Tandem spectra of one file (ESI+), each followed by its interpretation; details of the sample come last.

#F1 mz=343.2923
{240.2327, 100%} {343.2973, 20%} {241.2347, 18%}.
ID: Best ion formula, uncertain: C19H39N2O3+. A better scan would help confirm this. tR 4.8 min.

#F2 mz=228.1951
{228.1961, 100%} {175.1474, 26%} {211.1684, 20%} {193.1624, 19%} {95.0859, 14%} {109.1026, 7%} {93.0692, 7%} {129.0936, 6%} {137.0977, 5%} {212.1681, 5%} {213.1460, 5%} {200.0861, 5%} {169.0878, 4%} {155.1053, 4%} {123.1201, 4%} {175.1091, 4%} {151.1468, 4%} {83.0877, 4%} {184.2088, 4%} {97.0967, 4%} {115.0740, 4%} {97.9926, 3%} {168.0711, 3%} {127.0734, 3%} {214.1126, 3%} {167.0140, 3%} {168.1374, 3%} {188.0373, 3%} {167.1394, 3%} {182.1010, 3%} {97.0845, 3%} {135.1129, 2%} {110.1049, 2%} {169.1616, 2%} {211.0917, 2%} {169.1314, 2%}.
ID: Precursor loses CO2 to 184.2088. Assigned ions: 211.1684 C13H23O2+, 175.1474 C13H19+, 109.1026 C8H13+, 95.0859 C7H11+. Ion C13H26NO2+, likely [M+H]+ of C13H25NO2; structure open. tR 4.6 min.

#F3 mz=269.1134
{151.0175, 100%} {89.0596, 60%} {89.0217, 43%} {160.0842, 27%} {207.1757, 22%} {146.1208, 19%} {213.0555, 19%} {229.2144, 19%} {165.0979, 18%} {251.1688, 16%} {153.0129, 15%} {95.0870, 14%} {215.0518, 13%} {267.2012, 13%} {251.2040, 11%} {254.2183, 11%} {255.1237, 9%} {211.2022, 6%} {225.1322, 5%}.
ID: Small ions: 95.0870 C7H11+, 89.0596 C4H9O2+. Commonly read as 89.0596 (polyethylene glycol unit), though other structures fit. tR 5.0 min.

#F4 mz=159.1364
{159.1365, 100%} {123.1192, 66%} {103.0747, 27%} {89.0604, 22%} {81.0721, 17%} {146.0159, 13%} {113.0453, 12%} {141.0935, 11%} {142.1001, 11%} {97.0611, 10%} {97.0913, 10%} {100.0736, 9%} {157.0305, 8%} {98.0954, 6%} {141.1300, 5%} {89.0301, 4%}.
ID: Precursor loses C4H8 to 103.0747. Small ions: 98.0954 C6H12N+. tR 5.0 min.

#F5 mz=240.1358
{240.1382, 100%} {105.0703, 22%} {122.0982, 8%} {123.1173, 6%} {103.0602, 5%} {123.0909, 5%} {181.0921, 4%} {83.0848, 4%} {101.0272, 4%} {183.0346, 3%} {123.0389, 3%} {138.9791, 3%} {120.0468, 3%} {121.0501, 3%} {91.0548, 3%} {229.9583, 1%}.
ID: Fragment formulas: 122.0982 C8H12N+, 105.0703 C8H9+. Likely 2-phenyl-N-(2-phenylethyl)acetamide, O=C(Cc1ccccc1)NCCc1ccccc1 (C16H17NO, [M+H]+). tR 4.6 min.
Structure candidates for C16H17NO [M+H]+, most likely first: 2-phenyl-N-(2-phenylethyl)acetamide, O=C(Cc1ccccc1)NCCc1ccccc1, p=81% | none of these, p=19%

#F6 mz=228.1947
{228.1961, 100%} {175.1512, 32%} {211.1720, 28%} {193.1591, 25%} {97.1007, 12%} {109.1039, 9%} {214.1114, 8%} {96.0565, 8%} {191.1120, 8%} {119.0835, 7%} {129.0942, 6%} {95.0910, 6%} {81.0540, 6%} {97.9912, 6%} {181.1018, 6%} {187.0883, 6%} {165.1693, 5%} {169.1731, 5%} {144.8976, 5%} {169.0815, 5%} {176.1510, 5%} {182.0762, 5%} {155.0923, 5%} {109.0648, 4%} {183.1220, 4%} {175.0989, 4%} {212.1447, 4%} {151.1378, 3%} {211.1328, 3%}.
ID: Precursor loses H2O + NH3 to 193.1591. Main product ions: 193.1591 C13H21O+, 109.0648 C7H9O+, 97.1007 C7H13+. Best ion formula, uncertain: C13H26NO2+. tR 4.6 min.

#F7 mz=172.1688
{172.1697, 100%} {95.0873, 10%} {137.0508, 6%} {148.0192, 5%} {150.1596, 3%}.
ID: Ion formula C10H22NO+; adduct and structure open. tR 4.6 min.

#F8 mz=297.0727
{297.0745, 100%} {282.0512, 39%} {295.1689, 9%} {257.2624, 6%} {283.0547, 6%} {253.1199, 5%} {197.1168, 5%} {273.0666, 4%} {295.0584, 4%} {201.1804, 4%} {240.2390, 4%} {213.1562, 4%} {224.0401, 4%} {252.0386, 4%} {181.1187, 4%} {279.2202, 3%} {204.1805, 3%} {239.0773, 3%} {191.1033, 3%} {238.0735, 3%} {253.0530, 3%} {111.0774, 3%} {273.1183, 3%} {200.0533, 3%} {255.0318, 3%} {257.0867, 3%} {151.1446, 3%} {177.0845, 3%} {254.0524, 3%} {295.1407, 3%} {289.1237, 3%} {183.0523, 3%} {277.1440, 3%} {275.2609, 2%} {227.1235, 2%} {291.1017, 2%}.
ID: Best ion formula, uncertain: C17H13O5+. tR 4.8 min.

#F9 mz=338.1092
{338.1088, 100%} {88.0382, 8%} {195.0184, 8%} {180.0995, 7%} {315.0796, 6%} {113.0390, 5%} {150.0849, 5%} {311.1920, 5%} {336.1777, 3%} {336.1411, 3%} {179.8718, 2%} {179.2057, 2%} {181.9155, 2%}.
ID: Small ions: 113.0390 C9H5+, 88.0382 C3H6NO2+. tR 4.6 min.

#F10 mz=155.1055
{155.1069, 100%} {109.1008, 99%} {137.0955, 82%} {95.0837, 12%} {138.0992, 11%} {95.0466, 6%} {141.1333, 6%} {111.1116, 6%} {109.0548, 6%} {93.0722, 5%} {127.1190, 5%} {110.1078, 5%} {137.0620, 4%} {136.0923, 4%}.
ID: Precursor loses H2O to 137.0955, CH2O2 to 109.1008. Ranked ion formulas (unconfirmed): C9H15O2+ 0.96. If right, neutral C9H14O2, [M+H]+. If C9H15O2+: fragment formulas: 137.0955 C9H13O+, 109.1008 C8H13+. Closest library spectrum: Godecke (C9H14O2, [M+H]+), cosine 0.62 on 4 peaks; too weak to name it. tR 4.7 min.

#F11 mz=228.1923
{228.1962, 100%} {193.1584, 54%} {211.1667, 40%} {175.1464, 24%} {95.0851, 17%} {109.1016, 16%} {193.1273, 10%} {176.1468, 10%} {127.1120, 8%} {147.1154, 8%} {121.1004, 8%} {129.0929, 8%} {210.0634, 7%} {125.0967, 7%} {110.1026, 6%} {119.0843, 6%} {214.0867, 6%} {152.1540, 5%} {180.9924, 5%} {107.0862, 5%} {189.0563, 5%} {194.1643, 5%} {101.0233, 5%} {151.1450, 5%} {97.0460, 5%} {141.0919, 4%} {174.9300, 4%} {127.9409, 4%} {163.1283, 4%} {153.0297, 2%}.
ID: Precursor loses NH3 to 211.1667, H2O + NH3 to 193.1584. Fragments: 193.1584 C13H21O+, 95.0851 C7H11+. Best ion formula, uncertain: C13H26NO2+. tR 4.6 min.

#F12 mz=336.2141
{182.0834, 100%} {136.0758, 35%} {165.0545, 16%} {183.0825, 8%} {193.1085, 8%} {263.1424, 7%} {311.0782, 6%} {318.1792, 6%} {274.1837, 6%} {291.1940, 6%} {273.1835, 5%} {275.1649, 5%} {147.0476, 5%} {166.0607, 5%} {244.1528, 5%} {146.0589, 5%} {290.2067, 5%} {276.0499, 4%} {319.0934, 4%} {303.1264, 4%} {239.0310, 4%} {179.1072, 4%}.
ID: [M+H]+ of C19H29NO4; best candidate, uncertain: C10:0 N-Acyl Tyrosine, CCCCCCCCCC(=O)NC(Cc1ccc(O)cc1)C(=O)O. Class: Carboxylic acids and derivatives. tR 5.1 min.
Structure candidates for C19H29NO4 [M+H]+, most likely first: C10:0 N-Acyl Tyrosine, CCCCCCCCCC(=O)NC(Cc1ccc(O)cc1)C(=O)O, p=60% | none of these, p=40%

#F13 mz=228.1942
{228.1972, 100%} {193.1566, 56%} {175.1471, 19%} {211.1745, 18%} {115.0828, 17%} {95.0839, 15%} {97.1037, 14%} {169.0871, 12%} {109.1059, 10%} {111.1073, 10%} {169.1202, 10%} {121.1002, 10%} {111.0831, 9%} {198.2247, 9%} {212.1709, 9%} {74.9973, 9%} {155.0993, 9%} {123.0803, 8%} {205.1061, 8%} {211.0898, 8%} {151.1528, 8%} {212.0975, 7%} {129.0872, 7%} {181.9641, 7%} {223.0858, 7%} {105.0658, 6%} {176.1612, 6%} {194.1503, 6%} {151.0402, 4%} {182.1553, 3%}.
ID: Ion formula C13H26NO2+; adduct and structure open. tR 4.6 min.

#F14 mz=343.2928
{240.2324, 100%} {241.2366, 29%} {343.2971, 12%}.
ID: Ion formula C19H39N2O3+; adduct and structure open. Class: Carboxylic acids and derivatives. A better scan would help confirm this. tR 4.7 min.

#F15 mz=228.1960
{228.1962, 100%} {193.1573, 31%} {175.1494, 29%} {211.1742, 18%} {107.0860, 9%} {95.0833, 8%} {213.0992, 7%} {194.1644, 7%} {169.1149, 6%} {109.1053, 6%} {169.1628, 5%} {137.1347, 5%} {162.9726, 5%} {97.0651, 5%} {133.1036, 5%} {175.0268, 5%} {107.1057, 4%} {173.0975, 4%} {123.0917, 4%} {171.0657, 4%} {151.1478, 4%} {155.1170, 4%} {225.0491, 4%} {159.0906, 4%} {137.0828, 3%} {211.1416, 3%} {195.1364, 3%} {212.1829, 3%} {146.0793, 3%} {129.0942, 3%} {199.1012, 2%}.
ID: Precursor loses C3H9NO2 to 137.1347. Main product ions: 193.1573 C13H21O+, 175.1494 C13H19+, 107.0860 C8H11+. Best ion formula, uncertain: C13H26NO2+. tR 4.6 min.

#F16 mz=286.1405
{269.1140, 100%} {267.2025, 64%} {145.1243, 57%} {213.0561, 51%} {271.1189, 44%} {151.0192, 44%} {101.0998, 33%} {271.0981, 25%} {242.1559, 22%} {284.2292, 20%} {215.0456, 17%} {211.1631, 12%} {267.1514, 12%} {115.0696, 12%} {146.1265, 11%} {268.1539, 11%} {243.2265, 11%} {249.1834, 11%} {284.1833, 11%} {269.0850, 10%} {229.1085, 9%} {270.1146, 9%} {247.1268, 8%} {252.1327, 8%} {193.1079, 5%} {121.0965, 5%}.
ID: Precursor loses C2H8NO4P to 145.1243. Small ions: 145.1243 C8H17O2+. tR 4.9 min.

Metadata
Organism: Staphylococcus aureus
Mass spectrometer: maXis
Preparation in this study: Mouse samples and SA113 culture extracts (EtOAc/CHCl3 or MeOH) analysed by LC-MS on a maXis qTOF instrument.
Strain: SA113
Extract: ethyl acetate/chloroform
Study: Staphylococcus aureus SA113 - Mice atopic dermatitis experiments
